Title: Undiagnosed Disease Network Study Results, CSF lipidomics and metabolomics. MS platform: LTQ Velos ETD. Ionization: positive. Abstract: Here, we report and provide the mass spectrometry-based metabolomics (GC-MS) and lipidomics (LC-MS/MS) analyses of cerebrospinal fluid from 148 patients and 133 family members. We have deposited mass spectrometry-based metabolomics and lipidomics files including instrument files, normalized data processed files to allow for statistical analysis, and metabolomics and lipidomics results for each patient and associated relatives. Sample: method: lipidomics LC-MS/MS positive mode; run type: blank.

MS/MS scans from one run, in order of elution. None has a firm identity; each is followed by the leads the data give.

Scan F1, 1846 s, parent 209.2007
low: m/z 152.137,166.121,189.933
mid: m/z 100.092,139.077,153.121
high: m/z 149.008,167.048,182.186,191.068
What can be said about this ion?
The ion is C13H25N2+. A better scan would help confirm this. Some main peaks are unassigned, so the spectrum may be mixed.

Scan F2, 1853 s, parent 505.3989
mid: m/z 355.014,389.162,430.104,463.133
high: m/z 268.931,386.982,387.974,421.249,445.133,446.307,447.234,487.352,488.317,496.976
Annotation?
Tentative composition C30H53N2O4+. A better scan would help confirm this. Some main peaks are unassigned, so the spectrum may be mixed.

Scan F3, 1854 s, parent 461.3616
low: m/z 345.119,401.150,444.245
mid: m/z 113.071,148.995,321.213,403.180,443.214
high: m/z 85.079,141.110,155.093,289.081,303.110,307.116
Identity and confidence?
Tentative composition C29H49O4+. This ion alone may not settle the call. Some main peaks are unassigned, so the spectrum may be mixed.

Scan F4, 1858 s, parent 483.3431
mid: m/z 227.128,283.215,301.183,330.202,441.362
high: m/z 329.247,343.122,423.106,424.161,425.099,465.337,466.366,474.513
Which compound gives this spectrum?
Tentative composition C29H48NaO4+. This ion alone may not settle the call.

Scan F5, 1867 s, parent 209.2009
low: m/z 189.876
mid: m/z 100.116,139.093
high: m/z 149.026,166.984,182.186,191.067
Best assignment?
The ion is C13H25N2+. A better scan would help confirm this. Some main peaks are unassigned, so the spectrum may be mixed.

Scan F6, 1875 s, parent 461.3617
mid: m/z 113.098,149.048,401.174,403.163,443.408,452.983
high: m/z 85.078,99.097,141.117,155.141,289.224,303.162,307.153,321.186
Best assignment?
Tentative composition C29H49O4+. This ion alone may not settle the call. Some main peaks are unassigned, so the spectrum may be mixed.

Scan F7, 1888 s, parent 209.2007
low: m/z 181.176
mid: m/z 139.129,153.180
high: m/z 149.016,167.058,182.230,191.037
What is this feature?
Tentative composition C13H25N2+. A better scan would help confirm this. Some main peaks are unassigned, so the spectrum may be mixed.

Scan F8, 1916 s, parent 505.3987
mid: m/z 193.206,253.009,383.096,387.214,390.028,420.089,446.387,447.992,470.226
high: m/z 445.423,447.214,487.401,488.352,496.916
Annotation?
Tentative composition C30H53N2O4+. A better scan would help confirm this. Some main peaks are unassigned, so the spectrum may be mixed.

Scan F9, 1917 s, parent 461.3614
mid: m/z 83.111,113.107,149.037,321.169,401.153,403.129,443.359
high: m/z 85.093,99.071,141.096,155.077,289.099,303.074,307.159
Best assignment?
Tentative composition C29H49O4+. This ion alone may not settle the call. Some main peaks are unassigned, so the spectrum may be mixed.

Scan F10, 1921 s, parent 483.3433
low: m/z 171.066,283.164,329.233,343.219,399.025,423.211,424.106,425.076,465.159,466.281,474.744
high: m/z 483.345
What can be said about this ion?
Tentative composition C29H48NaO4+. This ion alone may not settle the call.

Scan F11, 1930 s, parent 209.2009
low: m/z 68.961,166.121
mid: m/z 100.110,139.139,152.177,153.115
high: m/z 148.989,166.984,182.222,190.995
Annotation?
Tentative composition C13H25N2+. A better scan would help confirm this. Some main peaks are unassigned, so the spectrum may be mixed.

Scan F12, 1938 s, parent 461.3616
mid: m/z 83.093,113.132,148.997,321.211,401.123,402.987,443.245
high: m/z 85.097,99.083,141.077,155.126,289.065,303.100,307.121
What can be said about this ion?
Tentative composition C29H49O4+. This ion alone may not settle the call. Some main peaks are unassigned, so the spectrum may be mixed.

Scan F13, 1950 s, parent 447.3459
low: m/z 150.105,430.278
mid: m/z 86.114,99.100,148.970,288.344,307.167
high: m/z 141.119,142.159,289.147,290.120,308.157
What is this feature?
Tentative composition C28H47O4+. A better scan would help confirm this. Some main peaks are unassigned, so the spectrum may be mixed.

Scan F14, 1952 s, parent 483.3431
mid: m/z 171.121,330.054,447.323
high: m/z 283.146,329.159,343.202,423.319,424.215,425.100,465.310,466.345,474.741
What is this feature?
Tentative composition C29H48NaO4+. This ion alone may not settle the call.

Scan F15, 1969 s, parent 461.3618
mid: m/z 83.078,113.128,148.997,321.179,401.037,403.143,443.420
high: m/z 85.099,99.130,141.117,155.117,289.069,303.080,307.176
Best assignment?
Tentative composition C29H49O4+. This ion alone may not settle the call. Some main peaks are unassigned, so the spectrum may be mixed.

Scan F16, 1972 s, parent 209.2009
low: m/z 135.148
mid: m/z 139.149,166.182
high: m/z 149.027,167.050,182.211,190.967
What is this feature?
The ion is C13H25N2+. A better scan would help confirm this. Some main peaks are unassigned, so the spectrum may be mixed.

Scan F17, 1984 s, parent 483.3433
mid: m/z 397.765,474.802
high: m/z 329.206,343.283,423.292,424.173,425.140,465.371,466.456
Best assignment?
Tentative composition C29H48NaO4+. This ion alone may not settle the call.

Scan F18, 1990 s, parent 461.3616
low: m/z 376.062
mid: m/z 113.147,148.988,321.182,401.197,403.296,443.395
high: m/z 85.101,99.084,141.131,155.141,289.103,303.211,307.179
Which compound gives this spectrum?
Tentative composition C29H49O4+. This ion alone may not settle the call. Some main peaks are unassigned, so the spectrum may be mixed.

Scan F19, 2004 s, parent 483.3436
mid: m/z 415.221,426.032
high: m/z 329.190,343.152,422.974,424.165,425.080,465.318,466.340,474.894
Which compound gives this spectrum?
Tentative composition C29H48NaO4+. This ion alone may not settle the call.

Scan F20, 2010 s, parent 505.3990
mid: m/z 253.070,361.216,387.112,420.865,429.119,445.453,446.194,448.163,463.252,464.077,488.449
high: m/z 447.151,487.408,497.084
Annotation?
Tentative composition C30H53N2O4+. A better scan would help confirm this. Some main peaks are unassigned, so the spectrum may be mixed.

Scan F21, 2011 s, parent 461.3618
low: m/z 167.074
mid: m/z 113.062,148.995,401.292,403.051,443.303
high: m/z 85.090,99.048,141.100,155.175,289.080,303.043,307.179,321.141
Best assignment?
Tentative composition C29H49O4+. This ion alone may not settle the call. Some main peaks are unassigned, so the spectrum may be mixed.

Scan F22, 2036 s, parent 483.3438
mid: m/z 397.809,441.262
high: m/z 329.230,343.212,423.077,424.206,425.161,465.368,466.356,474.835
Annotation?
Tentative composition C29H48NaO4+. This ion alone may not settle the call.

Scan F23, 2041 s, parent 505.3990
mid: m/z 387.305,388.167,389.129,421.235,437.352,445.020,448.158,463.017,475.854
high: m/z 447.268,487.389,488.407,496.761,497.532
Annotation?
Tentative composition C30H53N2O4+. A better scan would help confirm this. Some main peaks are unassigned, so the spectrum may be mixed.
